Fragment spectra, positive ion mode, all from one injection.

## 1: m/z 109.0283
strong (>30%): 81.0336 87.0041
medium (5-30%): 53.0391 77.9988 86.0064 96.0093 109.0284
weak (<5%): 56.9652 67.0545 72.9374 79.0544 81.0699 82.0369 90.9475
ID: Ion formula C6H5O2+; adduct and structure open. Some main peaks are unassigned, so the spectrum may be mixed. Retention time: 2.8 min.

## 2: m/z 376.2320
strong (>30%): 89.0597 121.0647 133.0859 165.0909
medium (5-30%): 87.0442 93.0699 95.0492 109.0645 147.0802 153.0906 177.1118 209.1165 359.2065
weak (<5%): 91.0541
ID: [M+NH4]+ of C18H30O7, probably OCCOCCOCCOCCOCCOCCOc1ccccc1. Class: Phenol ethers. Retention time: 2.8 min.
Possible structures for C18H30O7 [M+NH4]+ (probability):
- OCCOCCOCCOCCOCCOCCOc1ccccc1, p=77%
- none of these, p=23%
Peaks:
- 359.2065 C18H31O7+ loss of NH3
- 177.1118 C8H17O4+ (*CCOCCOCCOCCO)
- 165.0909 C10H13O2+ (*CCOCCOc1ccccc1)
- 153.0906 C9H13O2+ (*COCCOc1ccccc1)
- 147.0802 C10H11O+
- 121.0647 C8H9O+ (*CCOc1ccccc1)
- 109.0645 C7H9O+ (*COc1ccccc1)
- 95.0492 C6H7O+ (*Oc1ccccc1)
- 93.0699 C7H9+
- 89.0597 C4H9O2+ (*CCOCCO)
- 87.0442 C4H7O2+

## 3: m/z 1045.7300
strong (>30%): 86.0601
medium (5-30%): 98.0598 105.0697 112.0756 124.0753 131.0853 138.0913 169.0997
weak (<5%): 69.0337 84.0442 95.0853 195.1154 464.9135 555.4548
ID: A weak lead: Hex2Cer 47:9;O2, C59H97NO13, [M+NH4]+. Retention time: 2.9 min.
Peaks:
- 138.0913 C8H12NO+
- 131.0853 C10H11+
- 124.0753 C7H10NO+
- 112.0756 C6H10NO+
- 105.0697 C8H9+
- 98.0598 C5H8NO+
- 86.0601 C4H8NO+
- 84.0442 C4H6NO+
- 69.0337 C4H5O+

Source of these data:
Source given for the study: environmental samples
Acquired on: Q Exactive
Preparation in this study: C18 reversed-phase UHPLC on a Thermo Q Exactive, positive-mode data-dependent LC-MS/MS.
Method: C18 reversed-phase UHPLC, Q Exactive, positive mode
Project: EMP 500 Metabolomics
Accession: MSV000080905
